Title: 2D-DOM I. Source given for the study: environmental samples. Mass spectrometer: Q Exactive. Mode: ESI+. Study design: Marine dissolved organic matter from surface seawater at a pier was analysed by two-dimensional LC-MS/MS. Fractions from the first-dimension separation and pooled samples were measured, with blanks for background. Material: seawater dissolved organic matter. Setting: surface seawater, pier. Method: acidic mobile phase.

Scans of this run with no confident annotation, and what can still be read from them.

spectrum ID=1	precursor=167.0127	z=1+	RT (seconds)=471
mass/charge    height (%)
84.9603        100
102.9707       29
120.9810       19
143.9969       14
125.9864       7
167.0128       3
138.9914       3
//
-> Likely inorganic or metal-containing ion. Estimated probability 0.80.

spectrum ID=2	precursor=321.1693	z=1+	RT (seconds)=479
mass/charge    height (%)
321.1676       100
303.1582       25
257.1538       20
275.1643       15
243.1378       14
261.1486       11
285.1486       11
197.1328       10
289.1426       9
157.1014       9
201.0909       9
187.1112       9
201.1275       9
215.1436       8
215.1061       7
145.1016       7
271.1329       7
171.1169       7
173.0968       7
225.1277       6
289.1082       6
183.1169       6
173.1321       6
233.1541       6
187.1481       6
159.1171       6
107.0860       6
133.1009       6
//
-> Mass differences fit 2 H2O to 285.1486, CH2O2 to 275.1643, C2H4O2 to 261.1486, CH2O2 + H2O to 257.1538. Small ions: 171.1169 C13H15+, 159.1171 C12H15+, 157.1014 C12H13+, 145.1016 C11H13+, 133.1009 C10H13+, 107.0860 C8H11+.

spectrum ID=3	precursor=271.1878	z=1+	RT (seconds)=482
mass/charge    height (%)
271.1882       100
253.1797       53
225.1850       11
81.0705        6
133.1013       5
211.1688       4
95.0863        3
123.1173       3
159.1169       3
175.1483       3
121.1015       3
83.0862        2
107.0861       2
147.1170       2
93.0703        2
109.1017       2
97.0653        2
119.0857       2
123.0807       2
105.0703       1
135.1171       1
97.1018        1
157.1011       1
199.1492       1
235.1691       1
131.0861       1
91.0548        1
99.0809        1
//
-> Composition C13H28NaO4+; not identified further. This ion alone may not settle the call.

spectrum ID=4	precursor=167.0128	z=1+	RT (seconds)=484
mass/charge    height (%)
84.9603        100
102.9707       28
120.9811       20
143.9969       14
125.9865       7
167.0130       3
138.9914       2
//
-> Likely inorganic or metal-containing ion. Estimated probability 0.80.

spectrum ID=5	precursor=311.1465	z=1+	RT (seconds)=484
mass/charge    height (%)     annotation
251.1637       100
311.1465       77             C14H24NaO6+ (precursor)
179.1433       38             C12H19O+
207.1377       37             C13H19O2+
107.0861       18             C8H11+
233.1534       17
123.0808       16             C8H11O+
147.1171       15             C11H15+
233.1178       15             C14H17O3+ loss of H7NaO3
205.1234       15             C13H17O2+
173.0965       13             C12H13O+
191.1071       13             C12H15O2+
93.0702        13             C7H9+
119.0860       11             C9H11+
201.0919       11             C13H13O2+
121.1014       11             C9H13+
133.1013       10             C10H13+
161.1327       10             C12H17+
219.1024       9              C13H15O3+ loss of CH9NaO3
215.1430       9
131.0862       9              C10H11+
159.0807       9              C11H11O+
95.0858        9              C7H11+
81.0704        9              C6H9+
109.0649       9              C7H9O+
293.1757       9
177.0916       9              C11H13O2+
261.1490       8
//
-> Ion formula probably C14H24NaO6+. The call may need more than this one scan. Estimated probability 0.61.

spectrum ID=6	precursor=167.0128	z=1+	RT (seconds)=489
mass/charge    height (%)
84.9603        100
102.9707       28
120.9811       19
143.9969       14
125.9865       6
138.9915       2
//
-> Likely inorganic or metal-containing ion. Estimated probability 0.80.

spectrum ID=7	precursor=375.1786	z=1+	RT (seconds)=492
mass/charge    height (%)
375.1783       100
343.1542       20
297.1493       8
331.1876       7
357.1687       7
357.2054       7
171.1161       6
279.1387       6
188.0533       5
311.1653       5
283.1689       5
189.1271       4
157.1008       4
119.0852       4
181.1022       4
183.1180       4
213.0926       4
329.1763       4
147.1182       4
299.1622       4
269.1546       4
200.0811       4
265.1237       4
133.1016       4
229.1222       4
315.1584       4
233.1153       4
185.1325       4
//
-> Mass differences fit H2O to 357.1687, CH4O to 343.1542, C2H4O2 to 315.1584, C6H10O4 to 229.1222. Small ions: 133.1016 C10H13+, 119.0852 C9H11+.

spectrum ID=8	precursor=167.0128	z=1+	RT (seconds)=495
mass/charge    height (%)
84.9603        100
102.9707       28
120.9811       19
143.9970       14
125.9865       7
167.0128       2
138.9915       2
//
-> Likely inorganic or metal-containing ion. Estimated probability 0.80.
